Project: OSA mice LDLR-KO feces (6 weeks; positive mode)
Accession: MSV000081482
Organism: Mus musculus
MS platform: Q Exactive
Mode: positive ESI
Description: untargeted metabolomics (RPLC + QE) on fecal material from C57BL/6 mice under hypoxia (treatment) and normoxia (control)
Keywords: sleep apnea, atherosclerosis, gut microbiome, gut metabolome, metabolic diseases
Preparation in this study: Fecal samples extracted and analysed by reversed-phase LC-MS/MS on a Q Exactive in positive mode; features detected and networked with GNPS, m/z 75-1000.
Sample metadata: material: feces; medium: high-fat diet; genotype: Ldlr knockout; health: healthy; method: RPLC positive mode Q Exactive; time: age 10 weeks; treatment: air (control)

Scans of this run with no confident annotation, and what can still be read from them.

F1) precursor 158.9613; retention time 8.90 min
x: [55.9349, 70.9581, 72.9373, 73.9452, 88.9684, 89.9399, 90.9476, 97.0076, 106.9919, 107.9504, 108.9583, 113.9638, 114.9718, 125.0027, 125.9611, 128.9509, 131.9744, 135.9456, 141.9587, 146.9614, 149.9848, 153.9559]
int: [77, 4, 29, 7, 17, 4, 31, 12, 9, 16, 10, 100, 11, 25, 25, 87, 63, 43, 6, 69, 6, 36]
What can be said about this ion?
Reads as inorganic or metal-containing ion.

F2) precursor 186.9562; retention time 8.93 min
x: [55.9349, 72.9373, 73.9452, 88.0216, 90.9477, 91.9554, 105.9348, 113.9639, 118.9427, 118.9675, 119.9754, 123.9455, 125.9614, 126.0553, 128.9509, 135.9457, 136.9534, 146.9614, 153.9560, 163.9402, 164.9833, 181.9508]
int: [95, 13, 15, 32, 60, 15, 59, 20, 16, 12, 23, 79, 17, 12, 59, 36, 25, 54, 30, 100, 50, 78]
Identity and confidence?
Reads as inorganic or metal-containing ion.

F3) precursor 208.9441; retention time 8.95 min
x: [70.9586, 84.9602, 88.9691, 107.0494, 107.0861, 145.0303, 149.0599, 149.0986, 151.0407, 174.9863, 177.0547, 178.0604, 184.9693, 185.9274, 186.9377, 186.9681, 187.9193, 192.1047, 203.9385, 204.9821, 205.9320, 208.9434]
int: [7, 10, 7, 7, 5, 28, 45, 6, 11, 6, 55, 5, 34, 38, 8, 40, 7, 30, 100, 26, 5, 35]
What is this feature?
Reads as iron adduct ion (FeC3H7NO4S+).

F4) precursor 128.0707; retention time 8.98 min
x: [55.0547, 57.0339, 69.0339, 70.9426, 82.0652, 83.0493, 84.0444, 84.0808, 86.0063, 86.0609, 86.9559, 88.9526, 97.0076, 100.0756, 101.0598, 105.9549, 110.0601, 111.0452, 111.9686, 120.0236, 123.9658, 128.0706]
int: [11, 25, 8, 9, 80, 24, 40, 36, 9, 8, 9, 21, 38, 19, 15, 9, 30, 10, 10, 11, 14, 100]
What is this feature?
Likely formula C6H9NO2 ([M+H]+, ion C6H10NO2+).
Candidates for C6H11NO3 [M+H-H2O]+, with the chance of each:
- Allysine, NC(CCCC=O)C(=O)O: 10%
- 5-oxo-norleucine, CC(=O)CCC(N)C(=O)O: 5%
- not listed: 85%
Annotated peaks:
- 128.0706: C6H10NO2+ precursor
- 111.0452: C6H7O2+
- 110.0601: C6H8NO+
- 101.0598: C5H9O2+
- 100.0756: C5H10NO+
- 86.0609: C4H8NO+
- 84.0808: C5H10N+
- 84.0444: C4H6NO+
- 83.0493: C5H7O+
- 82.0652: C5H8N+
- 69.0339: C4H5O+
- 57.0339: C3H5O+
- 55.0547: C4H7+

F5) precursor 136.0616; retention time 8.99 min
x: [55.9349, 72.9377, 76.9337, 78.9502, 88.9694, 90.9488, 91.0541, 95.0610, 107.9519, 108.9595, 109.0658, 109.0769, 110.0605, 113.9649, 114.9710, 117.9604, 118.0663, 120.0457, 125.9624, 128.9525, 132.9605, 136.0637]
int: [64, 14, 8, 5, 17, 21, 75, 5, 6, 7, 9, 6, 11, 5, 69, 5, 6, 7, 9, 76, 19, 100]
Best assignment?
Small ions: 91.0541 C7H7+.

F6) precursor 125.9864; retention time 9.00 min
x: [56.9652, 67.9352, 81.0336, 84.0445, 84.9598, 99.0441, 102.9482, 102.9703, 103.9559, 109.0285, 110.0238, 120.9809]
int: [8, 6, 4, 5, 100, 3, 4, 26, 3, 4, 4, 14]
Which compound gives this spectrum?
Reads as calcium adduct ion (CaC3H4NO2+).
